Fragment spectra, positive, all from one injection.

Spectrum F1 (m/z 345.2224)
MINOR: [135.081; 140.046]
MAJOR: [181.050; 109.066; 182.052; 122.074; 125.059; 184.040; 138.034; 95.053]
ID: By mass alone: 135.081 C9H11O+. No confident formula. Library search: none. It comes off at 2.8 min.

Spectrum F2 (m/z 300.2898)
MINOR: [282.277 [C18H36NO+]; 284.288; 105.075]
MAJOR: [300.290 [precursor]; 104.071 [C4H10NO2+]; 252.269 [C17H34N+]; 264.267 [C18H34N+]; 91.055 [C7H7+]; 212.239; 109.067]
ID: C18H38NO2+; most likely C18H37NO2 as [M+H]+. No structure assigned. Estimated probability 0.86. It comes off at 5.7 min.

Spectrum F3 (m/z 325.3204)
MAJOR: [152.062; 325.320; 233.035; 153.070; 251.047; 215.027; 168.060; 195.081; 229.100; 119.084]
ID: No confident formula. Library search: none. It comes off at 5.8 min.

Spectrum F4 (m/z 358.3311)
MINOR: [163.146; 143.058; 356.350; 356.391; 253.092; 123.079; 297.300]
MAJOR: [269.247 [C17H33O2+]; 296.295 [C19H38NO+]; 270.252]
ID: Composition C21H44NO3+; not identified further. A better scan would help confirm this. Estimated probability 0.95. It comes off at 6.0 min.

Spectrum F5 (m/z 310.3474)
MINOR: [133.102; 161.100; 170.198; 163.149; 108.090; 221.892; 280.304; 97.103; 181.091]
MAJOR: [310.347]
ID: Ion formula probably C21H44N+. A better scan would help confirm this. It comes off at 6.6 min.

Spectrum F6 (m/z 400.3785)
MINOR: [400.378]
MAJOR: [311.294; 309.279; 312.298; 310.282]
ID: Ranked ion formulas (unconfirmed): C24H50NO3+ (score 0.17, explains 44%). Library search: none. It comes off at 6.7 min.

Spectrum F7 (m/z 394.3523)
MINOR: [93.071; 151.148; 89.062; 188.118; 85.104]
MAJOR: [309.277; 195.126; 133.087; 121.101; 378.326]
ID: By mass alone: 151.148 C11H19+, 133.087 C6H13O3+, 121.101 C9H13+. No confident formula. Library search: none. It comes off at 6.8 min.

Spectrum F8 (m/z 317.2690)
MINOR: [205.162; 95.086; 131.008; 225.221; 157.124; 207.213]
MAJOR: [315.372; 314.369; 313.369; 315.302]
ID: By mass alone: 95.086 C7H11+. No confident formula. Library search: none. It comes off at 6.8 min.

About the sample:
Organism or sample type: Homo sapiens
MS platform: maXis
This injection: treatment: immunosuppressant therapy after organ transplant; material: hand skin swab; time: lab visit; clinical group: transplant recipients, chronic illness; side: Left; extract: methanol 100%; method: reverse phase C18, ESI positive, maXis Impact HD
Dataset: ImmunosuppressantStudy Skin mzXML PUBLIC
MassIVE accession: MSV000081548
